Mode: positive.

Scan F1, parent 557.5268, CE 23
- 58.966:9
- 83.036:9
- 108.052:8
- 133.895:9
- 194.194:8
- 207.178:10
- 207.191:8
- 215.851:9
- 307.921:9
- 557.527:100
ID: Tentative composition C36H70NaO2+. Another ion of the same compound would help confirm this. Retention 665 s.

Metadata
Organism: Homo sapiens
Acquired on: Thermo Orbitrap Exploris 240
Study design: Human fibroblasts were infected with HCMV or mock-infected and fed a deuterium-labeled LPC(17:0) tracer or ethanol vehicle. Lipids were extracted at 24, 48 and 72 hours post infection to measure PC synthesis via the Lands cycle.
Preparation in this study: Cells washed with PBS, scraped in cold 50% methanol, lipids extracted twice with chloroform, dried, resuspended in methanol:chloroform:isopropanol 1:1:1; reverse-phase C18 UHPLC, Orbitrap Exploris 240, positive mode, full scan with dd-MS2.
Run details: time: 72 hours post infection; material: cultured fibroblast cells; strain: HFF-hTERT fibroblasts; treatment: HCMV infection (TB40/E-GFP)
Title: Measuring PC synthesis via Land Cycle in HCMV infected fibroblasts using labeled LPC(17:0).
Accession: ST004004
